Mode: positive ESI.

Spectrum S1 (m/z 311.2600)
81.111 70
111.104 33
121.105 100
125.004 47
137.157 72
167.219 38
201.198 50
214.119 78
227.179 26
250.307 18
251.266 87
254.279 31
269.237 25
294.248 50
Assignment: Composition C19H35O3+; not identified further. A better scan would help confirm this. Some main peaks are unassigned, so the spectrum may be mixed. Retention time: 2636 s.

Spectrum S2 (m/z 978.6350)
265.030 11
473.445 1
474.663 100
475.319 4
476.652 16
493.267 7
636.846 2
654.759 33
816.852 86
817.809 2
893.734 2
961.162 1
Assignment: Composition C50H92NO17+; not identified further. A better scan would help confirm this. Some main peaks are unassigned, so the spectrum may be mixed. Retention time: 2668 s.

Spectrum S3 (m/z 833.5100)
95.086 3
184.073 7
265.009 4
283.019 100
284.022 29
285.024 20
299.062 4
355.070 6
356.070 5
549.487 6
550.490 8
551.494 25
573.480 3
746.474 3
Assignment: Tentative composition C41H79NaO13P+. (p = 0.54). Retention time: 2676 s.
Annotated peaks: 265.009 C6H11NaO8P+ | 283.019 C6H13NaO9P+

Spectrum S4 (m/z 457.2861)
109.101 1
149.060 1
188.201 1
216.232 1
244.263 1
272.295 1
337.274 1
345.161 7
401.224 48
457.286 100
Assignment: Tentative composition C28H42O3P+. A better scan would help confirm this. (p = 0.69). Retention time: 2633 s.
Annotated peaks: 345.161 C20H26O3P+ | 401.224 C24H34O3P+ loss of C4H8 | 457.286 C28H42O3P+ (precursor)

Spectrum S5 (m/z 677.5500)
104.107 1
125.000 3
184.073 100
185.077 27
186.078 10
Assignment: Tentative composition C37H76N2O6P+. The selected precursor is its M+2 isotope peak. (p = 0.60). Retention time: 2754 s.

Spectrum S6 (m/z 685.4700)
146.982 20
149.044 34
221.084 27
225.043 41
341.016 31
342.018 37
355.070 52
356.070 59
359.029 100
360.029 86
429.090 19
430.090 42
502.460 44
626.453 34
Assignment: Likely siloxane background ion. (p = 0.95). Retention time: 2725 s.

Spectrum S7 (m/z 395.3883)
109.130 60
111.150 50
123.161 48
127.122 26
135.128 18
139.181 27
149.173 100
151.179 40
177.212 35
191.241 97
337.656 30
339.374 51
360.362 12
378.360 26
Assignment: Composition C26H51O2+; not identified further. A better scan would help confirm this. Some main peaks are unassigned, so the spectrum may be mixed. Retention time: 2720 s.

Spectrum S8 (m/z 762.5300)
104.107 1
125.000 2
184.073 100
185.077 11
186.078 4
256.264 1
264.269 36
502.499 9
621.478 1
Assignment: Likely formula C40H76NO10P ([M+H]+, ion C40H77NO10P+). Likely class: Glycerophospholipids. (p = 0.94). Retention time: 2587 s.
Annotated peaks: 184.073 C5H15NO4P+ | 264.269 C18H34N+ | 502.499 C34H64NO+

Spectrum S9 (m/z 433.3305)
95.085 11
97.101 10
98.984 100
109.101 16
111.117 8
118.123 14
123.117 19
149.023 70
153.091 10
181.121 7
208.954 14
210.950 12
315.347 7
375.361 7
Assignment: Tentative composition C27H45O4+. Retention time: 2639 s.

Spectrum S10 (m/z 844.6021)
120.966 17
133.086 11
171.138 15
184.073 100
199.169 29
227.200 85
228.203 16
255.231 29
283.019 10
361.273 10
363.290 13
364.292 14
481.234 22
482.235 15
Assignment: A weak lead: PS 40:2, C46H86NO10P, [M+H]+. (p = 0.58). Retention time: 2702 s.
Annotated peaks: 171.138 C10H19O2+ | 184.073 C5H15NO4P+ | 199.169 C12H23O2+ | 227.200 C14H27O2+ | 255.231 C16H31O2+ | 361.273 C23H37O3+ | 363.290 C23H39O3+

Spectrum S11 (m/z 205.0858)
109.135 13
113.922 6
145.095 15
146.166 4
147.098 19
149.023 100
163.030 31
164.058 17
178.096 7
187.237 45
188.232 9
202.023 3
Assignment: Composition C12H13O3+; not identified further. Some main peaks are unassigned, so the spectrum may be mixed. Retention time: 2612 s.

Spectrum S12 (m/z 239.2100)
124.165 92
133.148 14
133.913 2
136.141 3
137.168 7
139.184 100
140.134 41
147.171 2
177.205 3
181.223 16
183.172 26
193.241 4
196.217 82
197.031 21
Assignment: Composition C14H27N2O+; not identified further. A better scan would help confirm this. Some main peaks are unassigned, so the spectrum may be mixed. Retention time: 2620 s.

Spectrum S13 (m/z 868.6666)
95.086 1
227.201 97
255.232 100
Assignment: Tentative composition C46H94NO13+. A better scan would help confirm this. (p = 0.70). Retention time: 2687 s.
Annotated peaks: 227.201 C14H27O2+ | 255.232 C16H31O2+
Ranked candidates for C46H90O13 [M+NH4]+: CCCCCCCCCCCCCC(=O)OCCOCCOCCOCCOCCOCCOCCOCCOCCOCCOC(=O)CCCCCCCCCCC (in silico): 14% | none of these: 86%

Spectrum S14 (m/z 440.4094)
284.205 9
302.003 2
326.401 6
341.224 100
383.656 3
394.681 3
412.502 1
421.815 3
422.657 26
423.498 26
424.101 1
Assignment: Composition C27H54NO3+; not identified further. A better scan would help confirm this. Some main peaks are unassigned, so the spectrum may be mixed. Retention time: 2724 s.

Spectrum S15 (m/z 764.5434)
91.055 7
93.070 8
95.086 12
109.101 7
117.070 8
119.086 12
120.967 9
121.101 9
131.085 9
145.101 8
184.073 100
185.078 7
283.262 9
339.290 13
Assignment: Tentative composition C40H79NO10P+. Likely class: Glycerophospholipids. (p = 0.57). Retention time: 2603 s.
Annotated peaks: 91.055 C7H7+ | 93.070 C7H9+ | 95.086 C7H11+ | 109.101 C8H13+ | 117.070 C9H9+ | 119.086 C9H11+ | 121.101 C9H13+ | 131.085 C10H11+ | 145.101 C11H13+ | 184.073 C5H15NO4P+ | 283.262 C18H35O2+ | 339.290 C21H39O3+

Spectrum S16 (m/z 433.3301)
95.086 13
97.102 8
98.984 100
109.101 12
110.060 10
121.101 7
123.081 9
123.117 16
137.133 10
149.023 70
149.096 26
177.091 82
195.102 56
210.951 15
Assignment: Tentative composition C27H45O4+. A better scan would help confirm this. (p = 0.72). Retention time: 2701 s.
Annotated peaks: 95.086 C7H11+ | 97.102 C7H13+ | 109.101 C8H13+ | 121.101 C9H13+ | 123.081 C8H11O+ | 123.117 C9H15+ | 137.133 C10H17+ | 149.023 C8H5O3+ | 149.096 C10H13O+ | 177.091 C11H13O2+ | 195.102 C11H15O3+

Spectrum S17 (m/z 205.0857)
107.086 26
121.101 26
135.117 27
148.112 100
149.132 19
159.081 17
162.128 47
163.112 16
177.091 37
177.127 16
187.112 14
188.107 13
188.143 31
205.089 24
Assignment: Tentative composition C12H13O3+. A better scan would help confirm this. Retention time: 2738 s.

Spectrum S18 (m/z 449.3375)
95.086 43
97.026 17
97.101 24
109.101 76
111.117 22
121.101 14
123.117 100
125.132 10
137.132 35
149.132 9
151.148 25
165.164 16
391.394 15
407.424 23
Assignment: Low-mass fragments fit 165.164 C12H21+, 151.148 C11H19+, 137.132 C10H17+, 125.132 C9H17+, 123.117 C9H15+, 121.101 C9H13+, 111.117 C8H15+, 109.101 C8H13+, 97.101 C7H13+, 95.086 C7H11+. Candidate ion formulas, none certain: C26H45N2O4+ 0.36. Retention time: 2721 s.

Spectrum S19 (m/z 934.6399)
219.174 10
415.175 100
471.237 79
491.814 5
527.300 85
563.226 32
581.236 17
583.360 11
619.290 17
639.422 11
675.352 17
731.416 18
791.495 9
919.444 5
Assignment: Tentatively CC(C)(C)c1cc(CCC(=O)OCC(CO)(COC(=O)CCc2cc(C(C)(C)C)c(O)c(C(C)(C)C)c2)COC(=O)CCc2cc(C(C)(C)C)c(O)c(C(C)(C)C)c2)cc(C(C)(C)C)c1O (C56H84O10, [M+NH4]+). (p = 0.69). Retention time: 2591 s.
Annotated peaks: 219.174 C15H23O+ | 415.175 C23H27O7+ | 471.237 C27H35O7+ | 527.300 C31H43O7+ | 581.236 C32H37O10+ | 583.360 C35H51O7+ | 639.422 C39H59O7+
Ranked candidates for C56H84O10 [M+NH4]+: CC(C)(C)c1cc(CCC(=O)OCC(CO)(COC(=O)CCc2cc(C(C)(C)C)c(O)c(C(C)(C)C)c2)COC(=O)CCc2cc(C(C)(C)C)c(O)c(C(C)(C)C)c2)cc(C(C)(C)C)c1O: 69% | none of these: 31%

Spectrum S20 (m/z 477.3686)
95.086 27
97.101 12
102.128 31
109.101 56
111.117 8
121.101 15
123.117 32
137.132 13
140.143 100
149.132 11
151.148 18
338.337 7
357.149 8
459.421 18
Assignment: Low-mass fragments fit 151.148 C11H19+, 149.132 C11H17+, 140.143 C9H18N+, 137.132 C10H17+, 123.117 C9H15+, 121.101 C9H13+, 111.117 C8H15+, 109.101 C8H13+, 102.128 C6H16N+, 97.101 C7H13+, 95.086 C7H11+. Candidate ion formulas, none certain: C28H49N2O4+ 0.47. Retention time: 2596 s.

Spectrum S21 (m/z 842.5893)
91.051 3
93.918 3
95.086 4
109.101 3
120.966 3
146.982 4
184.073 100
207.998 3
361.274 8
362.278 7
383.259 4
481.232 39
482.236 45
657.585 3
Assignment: Likely the lipid PS 40:3 (C46H84NO10P, [M+H]+). (p = 0.78). Retention time: 2614 s.
Annotated peaks: 95.086 C7H11+ | 184.073 C5H15NO4P+ | 361.274 C23H37O3+

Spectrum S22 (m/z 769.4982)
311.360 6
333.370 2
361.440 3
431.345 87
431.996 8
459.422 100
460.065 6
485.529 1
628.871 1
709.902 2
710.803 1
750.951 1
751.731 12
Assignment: Tentative composition C40H75NaO10P+. This ion alone may not settle the call. (p = 0.71). Retention time: 2622 s.
Annotated peaks: 459.422 C31H55O2+

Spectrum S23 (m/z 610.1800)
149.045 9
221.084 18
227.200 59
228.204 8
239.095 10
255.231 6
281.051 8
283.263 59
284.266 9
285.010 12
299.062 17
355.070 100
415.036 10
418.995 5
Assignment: Likely siloxane background ion. (p = 0.95). Retention time: 2672 s.

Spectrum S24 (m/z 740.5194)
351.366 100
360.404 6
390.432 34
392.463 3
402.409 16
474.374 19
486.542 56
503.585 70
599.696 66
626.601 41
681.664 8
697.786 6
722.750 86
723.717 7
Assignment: Composition C41H75NO8P+; not identified further. A better scan would help confirm this. Some main peaks are unassigned, so the spectrum may be mixed. Retention time: 2660 s.

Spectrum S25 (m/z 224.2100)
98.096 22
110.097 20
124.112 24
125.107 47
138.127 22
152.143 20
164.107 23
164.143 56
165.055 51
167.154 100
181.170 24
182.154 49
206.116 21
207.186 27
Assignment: Tentative composition C13H26N3+. The call may need more than this one scan. (p = 0.79). Retention time: 2649 s.
Annotated peaks: 98.096 C6H12N+ | 110.097 C7H12N+ | 124.112 C8H14N+ | 125.107 C7H13N2+ loss of C6H13N | 138.127 C9H16N+ loss of C4H10N2 | 152.143 C10H18N+ loss of C3H8N2 | 164.143 C11H18N+ loss of C2H8N2 | 167.154 C10H19N2+ loss of C3H7N | 181.170 C11H21N2+ loss of C2H5N | 207.186 C13H23N2+ loss of NH3

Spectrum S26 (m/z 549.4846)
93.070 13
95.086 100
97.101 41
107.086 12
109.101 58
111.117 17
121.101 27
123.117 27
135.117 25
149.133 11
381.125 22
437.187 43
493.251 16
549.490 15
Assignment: Tentative composition C35H65O4+. Retention time: 2655 s.
Annotated peaks: 93.070 C7H9+ | 95.086 C7H11+ | 97.101 C7H13+ | 107.086 C8H11+ | 109.101 C8H13+ | 111.117 C8H15+ | 121.101 C9H13+ | 123.117 C9H15+ | 135.117 C10H15+ | 149.133 C11H17+ | 549.490 C35H65O4+ (precursor)

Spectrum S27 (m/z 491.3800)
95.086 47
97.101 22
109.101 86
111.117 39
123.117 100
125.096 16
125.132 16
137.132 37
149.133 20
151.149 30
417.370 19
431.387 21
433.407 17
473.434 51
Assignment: Low-mass fragments fit 151.149 C11H19+, 149.133 C11H17+, 137.132 C10H17+, 125.132 C9H17+, 123.117 C9H15+, 111.117 C8H15+, 109.101 C8H13+, 97.101 C7H13+, 95.086 C7H11+. Retention time: 2664 s.

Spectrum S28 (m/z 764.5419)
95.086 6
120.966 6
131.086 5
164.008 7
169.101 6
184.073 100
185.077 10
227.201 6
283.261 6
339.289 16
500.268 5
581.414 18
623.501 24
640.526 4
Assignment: Tentative composition C40H79NO10P+. A better scan would help confirm this. (p = 0.73). Retention time: 2666 s.
Annotated peaks: 95.086 C7H11+ | 131.086 C10H11+ | 169.101 C13H13+ | 184.073 C5H15NO4P+ | 227.201 C14H27O2+ | 283.261 C18H35O2+ | 339.289 C21H39O3+ | 623.501 C34H72O7P+ | 640.526 C34H75NO7P+

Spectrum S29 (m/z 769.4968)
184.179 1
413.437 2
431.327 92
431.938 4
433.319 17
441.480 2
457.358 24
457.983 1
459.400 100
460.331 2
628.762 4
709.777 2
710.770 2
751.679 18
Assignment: Tentative composition C40H75NaO10P+. Retention time: 2682 s.
Annotated peaks: 459.400 C27H56O3P+

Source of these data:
Species: Homo sapiens
Mass spectrometer: LTQ Orbitrap Velos
Study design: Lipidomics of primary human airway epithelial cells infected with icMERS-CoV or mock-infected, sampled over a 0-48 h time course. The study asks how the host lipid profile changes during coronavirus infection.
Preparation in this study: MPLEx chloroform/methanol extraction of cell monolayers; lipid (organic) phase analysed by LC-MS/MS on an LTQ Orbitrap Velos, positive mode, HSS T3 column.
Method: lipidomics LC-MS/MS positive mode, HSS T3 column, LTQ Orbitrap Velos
Treatment: icMERS-CoV infection
Material: primary human airway epithelial cells
Time: 36 h
Data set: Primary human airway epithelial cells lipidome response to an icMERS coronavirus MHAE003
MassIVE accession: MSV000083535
